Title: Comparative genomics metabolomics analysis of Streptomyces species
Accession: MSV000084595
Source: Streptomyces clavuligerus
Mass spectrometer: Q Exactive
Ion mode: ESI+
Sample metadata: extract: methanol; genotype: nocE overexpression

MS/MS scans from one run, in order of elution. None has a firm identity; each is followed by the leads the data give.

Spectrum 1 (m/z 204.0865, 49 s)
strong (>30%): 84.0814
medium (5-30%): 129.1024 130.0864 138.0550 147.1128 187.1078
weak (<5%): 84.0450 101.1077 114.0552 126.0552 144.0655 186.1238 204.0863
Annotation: Tentatively N-acetylglucosamine, CC(=O)NC1C(O)OC(CO)C(O)C1O or a related isomer (C8H15NO6, [M+H-H2O]+). Class: Organooxygen compounds. Confidence 0.60.
Peak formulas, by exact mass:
84.0814 C5H10N+ (loss of C3H4O5)
126.0552 C6H8NO2+ (loss of C2H6O3)
130.0864 C6H12NO2+ (loss of C2H2O3)
138.0550 C7H8NO2+ (loss of CH6O3)
204.0863 C8H14NO5+ (precursor)
Possible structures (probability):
N-acetylglucosamine, CC(=O)NC1C(O)OC(CO)C(O)C1O as [M+H-H2O]+, p=37%
CC1=NC2C(O1)OC(CO)C(O)C2O as [M+H]+, p=7%
N-Acetyl-D-Mannosamine, CC(=O)NC(C=O)C(O)C(O)C(O)CO as [M+H-H2O]+, p=5%
other, p=51%

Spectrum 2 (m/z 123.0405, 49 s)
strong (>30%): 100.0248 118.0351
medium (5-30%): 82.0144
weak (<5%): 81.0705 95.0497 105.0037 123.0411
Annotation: Reads as magnesium adduct ion (MgC4H7N2O+). Confidence 0.89.

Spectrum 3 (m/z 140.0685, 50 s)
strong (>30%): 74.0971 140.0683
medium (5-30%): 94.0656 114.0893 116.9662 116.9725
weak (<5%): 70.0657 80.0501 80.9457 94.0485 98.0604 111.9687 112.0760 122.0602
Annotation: No formula scored well. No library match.

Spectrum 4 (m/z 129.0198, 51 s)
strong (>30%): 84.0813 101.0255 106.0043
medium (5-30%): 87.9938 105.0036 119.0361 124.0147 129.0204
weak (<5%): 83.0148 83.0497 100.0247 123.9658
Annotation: Precursor loses CO to 101.0255. No formula scored well. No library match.

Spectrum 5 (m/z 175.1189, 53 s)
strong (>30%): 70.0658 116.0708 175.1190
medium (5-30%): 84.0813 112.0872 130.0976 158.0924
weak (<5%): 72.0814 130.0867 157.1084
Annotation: [M+H]+ of C6H14N4O2, probably Arginine, NC(N)=NCCCC(N)C(=O)O. Confidence 0.84.
Peak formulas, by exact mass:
70.0658 C4H8N+ (loss of C2H7N3O2)
72.0814 C4H10N+ (loss of C2H5N3O2)
84.0813 C5H10N+ (loss of CH5N3O2)
112.0872 C5H10N3+ (loss of CH5NO2)
116.0708 C5H10NO2+ from *CCCC(N)C(=O)O
130.0976 C5H12N3O+ (loss of CH3NO)
158.0924 C6H12N3O2+ (loss of NH3)
175.1190 C6H15N4O2+ (precursor)
Possible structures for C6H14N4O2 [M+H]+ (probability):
Arginine, NC(N)=NCCCC(N)C(=O)O, p=84%
other, p=16%

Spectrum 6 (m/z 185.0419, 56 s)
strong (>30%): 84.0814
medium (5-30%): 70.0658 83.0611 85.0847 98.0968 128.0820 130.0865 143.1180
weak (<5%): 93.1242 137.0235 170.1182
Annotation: No formula scored well. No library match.

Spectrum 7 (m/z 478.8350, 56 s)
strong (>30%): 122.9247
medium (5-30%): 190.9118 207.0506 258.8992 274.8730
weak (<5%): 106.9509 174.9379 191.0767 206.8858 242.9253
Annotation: Likely inorganic or metal-containing ion. Confidence 0.80.

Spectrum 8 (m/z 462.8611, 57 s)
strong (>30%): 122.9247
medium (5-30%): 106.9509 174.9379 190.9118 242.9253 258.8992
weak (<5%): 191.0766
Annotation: Likely inorganic or metal-containing ion. Confidence 0.80.

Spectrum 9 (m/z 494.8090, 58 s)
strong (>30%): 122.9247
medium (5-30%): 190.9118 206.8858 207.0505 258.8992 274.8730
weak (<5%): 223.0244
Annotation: Likely inorganic or metal-containing ion. Confidence 0.80.

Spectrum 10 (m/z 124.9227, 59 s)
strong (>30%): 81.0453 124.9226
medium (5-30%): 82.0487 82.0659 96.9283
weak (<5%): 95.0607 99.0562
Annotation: Precursor loses CO to 96.9283. No formula scored well. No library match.

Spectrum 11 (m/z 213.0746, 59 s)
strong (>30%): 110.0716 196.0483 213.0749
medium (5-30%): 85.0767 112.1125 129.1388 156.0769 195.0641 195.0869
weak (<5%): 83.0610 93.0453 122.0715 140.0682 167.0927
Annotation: Tentative composition C6H14KN4O2+. This ion alone may not settle the call. Confidence 0.71.
Peak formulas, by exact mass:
85.0767 C4H9N2+ (loss of C2H5KN2O2)
110.0716 C5H8N3+ (loss of CH6KNO2)
156.0769 C6H10N3O2+ (loss of H4KN)
195.0641 C6H12KN4O+ (loss of H2O)
196.0483 C6H11KN3O2+ (loss of NH3)
213.0749 C6H14KN4O2+ (precursor)

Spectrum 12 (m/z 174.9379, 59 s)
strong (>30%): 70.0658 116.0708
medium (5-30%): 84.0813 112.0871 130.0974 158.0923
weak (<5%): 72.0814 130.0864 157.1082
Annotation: Reads as salt cluster ion (C2H2O4Na2K+). This scan alone may not settle the call. Confidence 0.89.

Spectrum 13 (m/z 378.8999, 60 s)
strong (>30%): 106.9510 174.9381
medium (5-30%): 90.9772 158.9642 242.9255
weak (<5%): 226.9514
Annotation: Likely inorganic or metal-containing ion. Confidence 0.80.

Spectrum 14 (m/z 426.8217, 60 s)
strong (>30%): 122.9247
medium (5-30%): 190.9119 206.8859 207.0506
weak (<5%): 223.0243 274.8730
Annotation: Likely inorganic or metal-containing ion. Confidence 0.80.

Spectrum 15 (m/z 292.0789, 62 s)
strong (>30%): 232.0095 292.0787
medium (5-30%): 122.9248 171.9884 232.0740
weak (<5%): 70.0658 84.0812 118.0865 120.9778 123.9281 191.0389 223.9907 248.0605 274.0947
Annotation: Small ions: 118.0865 C5H12NO2+, 84.0812 C5H10N+, 70.0658 C4H8N+. No formula scored well. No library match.

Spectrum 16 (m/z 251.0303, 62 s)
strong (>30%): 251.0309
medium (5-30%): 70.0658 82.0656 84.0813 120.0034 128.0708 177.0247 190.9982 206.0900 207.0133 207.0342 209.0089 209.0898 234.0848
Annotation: No formula scored well. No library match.

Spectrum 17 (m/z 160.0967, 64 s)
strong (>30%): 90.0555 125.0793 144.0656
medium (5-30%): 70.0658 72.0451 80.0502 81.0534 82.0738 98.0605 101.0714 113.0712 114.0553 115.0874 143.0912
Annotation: C7H14NO3+; most likely C7H13NO3 as [M+H]+. No structure assigned. Confidence 0.82.
Peak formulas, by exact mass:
70.0658 C4H8N+ (loss of C3H6O3)
72.0451 C3H6NO+ (loss of C4H8O2)
80.0502 C5H6N+ (loss of C2H8O3)
90.0555 C3H8NO2+ (loss of C4H6O)
98.0605 C5H8NO+ (loss of C2H6O2)
114.0553 C5H8NO2+ (loss of C2H6O)
144.0656 C6H10NO3+ (loss of CH4)

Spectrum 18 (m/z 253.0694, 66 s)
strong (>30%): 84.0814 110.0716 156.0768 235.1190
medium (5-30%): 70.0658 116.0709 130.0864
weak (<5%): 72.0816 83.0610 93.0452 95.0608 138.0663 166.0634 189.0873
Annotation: Small ions: 156.0768 C6H10N3O2+, 116.0709 C5H10NO2+, 110.0716 C5H8N3+, 70.0658 C4H8N+. Commonly read as 110.0716 (histidine immonium), 70.0658 (proline immonium), though other structures fit. No formula scored well. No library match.

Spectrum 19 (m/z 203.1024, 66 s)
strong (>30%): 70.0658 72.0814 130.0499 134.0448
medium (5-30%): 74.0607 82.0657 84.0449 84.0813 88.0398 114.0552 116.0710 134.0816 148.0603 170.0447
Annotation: C8H15N2O4+; most likely C8H14N2O4 as [M+H]+. No structure assigned. Confidence 0.79.
Peak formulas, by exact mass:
70.0658 C4H8N+ (loss of C4H7NO4)
72.0814 C4H10N+ (loss of C4H5NO4)
74.0607 C3H8NO+ (loss of C5H7NO3)
82.0657 C5H8N+ (loss of C3H7NO4)
84.0449 C4H6NO+ (loss of C4H9NO3)
84.0813 C5H10N+ (loss of C3H5NO4)
88.0398 C3H6NO2+ (loss of C5H9NO2)
114.0552 C5H8NO2+ (loss of C3H7NO2)
116.0710 C5H10NO2+ (loss of C3H5NO2)
130.0499 C5H8NO3+ (loss of C3H7NO)
134.0448 C4H8NO4+ (loss of C4H7N)
134.0816 C5H12NO3+ (loss of C3H3NO)
148.0603 C5H10NO4+ (loss of C3H5N)

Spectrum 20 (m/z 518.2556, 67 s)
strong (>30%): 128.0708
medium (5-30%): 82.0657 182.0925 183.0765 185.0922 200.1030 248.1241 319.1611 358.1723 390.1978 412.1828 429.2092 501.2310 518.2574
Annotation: Small ions: 128.0708 C6H10NO2+, 82.0657 C5H8N+. Formula candidates: C19H40N3O13+ (92% of fragment height). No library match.

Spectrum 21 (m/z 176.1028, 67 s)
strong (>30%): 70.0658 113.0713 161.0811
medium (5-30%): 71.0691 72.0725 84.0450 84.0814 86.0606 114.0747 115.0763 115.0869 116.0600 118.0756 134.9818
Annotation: Tentatively Citrulline, NC(=O)NCCCC(N)C(=O)O or a related isomer (C6H13N3O3, [M+H]+). Confidence 0.69.
Peak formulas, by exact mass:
70.0658 C4H8N+ (loss of C2H6N2O3)
84.0450 C4H6NO+ (loss of C2H8N2O2)
84.0814 C5H10N+ (loss of CH4N2O3)
86.0606 C4H8NO+ (loss of C2H6N2O2)
113.0713 C5H9N2O+ (loss of CH5NO2)
115.0869 C5H11N2O+ (loss of CH3NO2)
Possible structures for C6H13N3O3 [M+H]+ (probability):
Citrulline, NC(=O)NCCCC(N)C(=O)O, p=26%
other, p=74%

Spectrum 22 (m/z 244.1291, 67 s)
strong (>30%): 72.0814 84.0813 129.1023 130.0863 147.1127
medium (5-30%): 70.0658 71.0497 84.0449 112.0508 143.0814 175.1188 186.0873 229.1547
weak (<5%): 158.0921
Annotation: C10H18N3O4+; most likely C10H17N3O4 as [M+H]+. No structure assigned. Confidence 0.72.
Peak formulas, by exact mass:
70.0658 C4H8N+ (loss of C6H10N2O4)
71.0497 C4H7O+ (loss of C6H11N3O3)
72.0814 C4H10N+ (loss of C6H8N2O4)
84.0449 C4H6NO+ (loss of C6H12N2O3)
84.0813 C5H10N+ (loss of C5H8N2O4)
112.0508 C4H6N3O+ (loss of C6H12O3)
129.1023 C6H13N2O+ (loss of C4H5NO3)
130.0863 C6H12NO2+ (loss of C4H6N2O2)
143.0814 C6H11N2O2+ (loss of C4H7NO2)
147.1127 C6H15N2O2+ (loss of C4H3NO2)
158.0921 C6H12N3O2+ (loss of C4H6O2)
186.0873 C7H12N3O3+ (loss of C3H6O)

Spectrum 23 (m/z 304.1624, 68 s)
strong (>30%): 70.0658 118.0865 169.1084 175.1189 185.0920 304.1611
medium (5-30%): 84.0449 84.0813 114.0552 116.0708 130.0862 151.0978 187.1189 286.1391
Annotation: Tentative composition C11H22N5O5+. This scan alone may not settle the call. Confidence 0.53.
Peak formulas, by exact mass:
70.0658 C4H8N+
84.0449 C4H6NO+
84.0813 C5H10N+
114.0552 C5H8NO2+ (loss of C6H14N4O3)
116.0708 C5H10NO2+ (loss of C6H12N4O3)
118.0865 C5H12NO2+ (loss of C6H10N4O3)
130.0862 C6H12NO2+ (loss of C5H10N4O3)
169.1084 C7H13N4O+ (loss of C4H9NO4)
175.1189 C6H15N4O2+ (loss of C5H7NO3)
185.0920 C8H13N2O3+ (loss of C3H9N3O2)
187.1189 C7H15N4O2+ (loss of C4H7NO3)
304.1611 C11H22N5O5+ (precursor)

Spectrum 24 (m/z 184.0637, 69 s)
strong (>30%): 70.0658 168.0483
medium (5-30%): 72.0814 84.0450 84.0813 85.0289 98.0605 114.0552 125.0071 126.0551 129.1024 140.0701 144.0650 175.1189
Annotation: Tentative composition C5H14NO4S+. This ion alone may not settle the call. Confidence 0.62.
Peak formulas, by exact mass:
70.0658 C4H8N+ (loss of CH6O4S)
72.0814 C4H10N+ (loss of CH4O4S)
84.0450 C4H6NO+ (loss of CH8O3S)
84.0813 C5H10N+ (loss of H4O4S)
85.0289 C4H5O2+ (loss of CH9NO2S)
98.0605 C5H8NO+ (loss of H6O3S)
114.0552 C5H8NO2+ (loss of H6O2S)

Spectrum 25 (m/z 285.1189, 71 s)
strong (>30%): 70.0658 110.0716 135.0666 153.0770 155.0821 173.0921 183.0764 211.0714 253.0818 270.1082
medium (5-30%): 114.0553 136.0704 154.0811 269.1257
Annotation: C11H17N4O5+; most likely C11H16N4O5 as [M+H]+. No structure assigned. Confidence 0.77.
Peak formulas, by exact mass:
70.0658 C4H8N+
110.0716 C5H8N3+ (loss of C6H9NO5)
114.0553 C5H8NO2+ (loss of C6H9N3O3)
135.0666 C6H7N4+ (loss of C5H10O5)
153.0770 C6H9N4O+ (loss of C5H8O4)
155.0821 C7H11N2O2+ (loss of C4H6N2O3)
173.0921 C7H13N2O3+ (loss of C4H4N2O2)
183.0764 C8H11N2O3+ (loss of C3H6N2O2)
211.0714 C9H11N2O4+ (loss of C2H6N2O)
Possible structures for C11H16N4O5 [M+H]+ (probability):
coformycin, OCC1OC(n2cnc3c2NC=NCC3O)C(O)C1O, p=24%
other, p=76%

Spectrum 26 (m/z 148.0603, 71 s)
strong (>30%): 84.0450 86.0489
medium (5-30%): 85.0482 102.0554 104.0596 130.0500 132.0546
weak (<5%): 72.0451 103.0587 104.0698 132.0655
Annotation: [M+H]+ of C5H9NO4, probably glutamic acid, NC(CCC(=O)O)C(=O)O. Confidence 0.83.
Peak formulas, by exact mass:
72.0451 C3H6NO+ (loss of C2H4O3)
84.0450 C4H6NO+ (loss of CH2O2 + H2O)
102.0554 C4H8NO2+ (loss of CH2O2)
130.0500 C5H8NO3+ (loss of H2O)
Possible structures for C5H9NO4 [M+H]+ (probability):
glutamic acid, NC(CCC(=O)O)C(=O)O, p=83%
other, p=17%

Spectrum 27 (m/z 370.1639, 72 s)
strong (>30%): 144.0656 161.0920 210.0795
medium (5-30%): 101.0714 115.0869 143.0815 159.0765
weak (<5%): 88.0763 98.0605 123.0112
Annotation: Small ions: 161.0920 C6H13N2O3+, 159.0765 C6H11N2O3+, 144.0656 C6H10NO3+, 143.0815 C6H11N2O2+, 115.0869 C5H11N2O+, 101.0714 C4H9N2O+. No formula scored well. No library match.

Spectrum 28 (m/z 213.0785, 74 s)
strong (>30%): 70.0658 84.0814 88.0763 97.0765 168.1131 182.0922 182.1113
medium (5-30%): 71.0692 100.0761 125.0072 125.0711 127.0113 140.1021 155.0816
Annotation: Small ions: 125.0711 C6H9N2O+, 100.0761 C5H10NO+, 97.0765 C5H9N2+, 84.0814 C5H10N+, 70.0658 C4H8N+. Commonly read as 84.0814 (lysine or pipecolate immonium), 70.0658 (proline immonium), though other structures fit. No formula scored well. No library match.

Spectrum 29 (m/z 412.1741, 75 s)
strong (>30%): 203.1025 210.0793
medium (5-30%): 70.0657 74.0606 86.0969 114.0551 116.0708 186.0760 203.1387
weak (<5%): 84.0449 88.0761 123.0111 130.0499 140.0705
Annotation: Small ions: 116.0708 C5H10NO2+, 114.0551 C5H8NO2+, 86.0969 C5H12N+, 74.0606 C3H8NO+, 70.0657 C4H8N+. Commonly read as 86.0969 (leucine or isoleucine immonium), though other structures fit. No formula scored well. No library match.
